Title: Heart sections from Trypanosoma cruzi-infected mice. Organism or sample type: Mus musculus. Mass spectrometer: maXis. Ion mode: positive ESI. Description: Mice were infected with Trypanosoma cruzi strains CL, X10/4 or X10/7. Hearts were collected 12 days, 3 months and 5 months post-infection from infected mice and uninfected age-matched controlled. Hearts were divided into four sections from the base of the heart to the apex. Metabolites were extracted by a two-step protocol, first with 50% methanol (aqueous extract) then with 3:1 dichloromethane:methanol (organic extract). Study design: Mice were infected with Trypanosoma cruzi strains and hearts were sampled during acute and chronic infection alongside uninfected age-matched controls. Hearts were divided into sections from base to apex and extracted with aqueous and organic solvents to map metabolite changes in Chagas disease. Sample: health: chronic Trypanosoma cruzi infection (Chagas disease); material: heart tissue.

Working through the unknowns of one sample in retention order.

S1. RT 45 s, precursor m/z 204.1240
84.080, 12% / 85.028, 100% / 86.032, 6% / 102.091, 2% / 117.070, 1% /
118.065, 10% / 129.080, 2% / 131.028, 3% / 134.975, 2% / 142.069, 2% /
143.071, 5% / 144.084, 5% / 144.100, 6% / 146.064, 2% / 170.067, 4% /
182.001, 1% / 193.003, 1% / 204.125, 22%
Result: The ion is C9H18NO4+. This scan alone may not settle the call.
Peak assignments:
- 84.080 C5H10N+
- 85.028 C4H5O2+
- 118.065 C8H8N+
- 143.071 C7H11O3+
- 204.125 C9H18NO4+ (precursor)

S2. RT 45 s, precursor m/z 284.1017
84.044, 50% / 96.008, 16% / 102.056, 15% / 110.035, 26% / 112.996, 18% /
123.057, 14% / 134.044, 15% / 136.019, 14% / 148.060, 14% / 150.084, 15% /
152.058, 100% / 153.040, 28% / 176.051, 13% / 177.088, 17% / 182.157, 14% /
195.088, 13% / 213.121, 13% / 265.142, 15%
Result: Likely Guanosine, Nc1nc2c(ncn2C2OC(CO)C(O)C2O)c(=O)[nH]1 or a close isomer (C10H13N5O5, [M+H]+). This scan alone may not settle the call.
Ranked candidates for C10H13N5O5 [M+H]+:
- Guanosine, Nc1nc2c(ncn2C2OC(CO)C(O)C2O)c(=O)[nH]1, p=0.31
- none of these, p=0.69
Peak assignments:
- 84.044 C4H6NO+
- 96.008 C4H2NO2+
- 110.035 C4H4N3O+
- 153.040 C5H5N4O2+
- 195.088 C8H11N4O2+

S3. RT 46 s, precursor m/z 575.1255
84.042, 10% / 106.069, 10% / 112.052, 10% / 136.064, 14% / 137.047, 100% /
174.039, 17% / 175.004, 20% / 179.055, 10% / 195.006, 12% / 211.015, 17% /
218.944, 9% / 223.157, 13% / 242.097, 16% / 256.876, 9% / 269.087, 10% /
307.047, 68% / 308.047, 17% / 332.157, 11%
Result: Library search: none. Formula: undetermined.
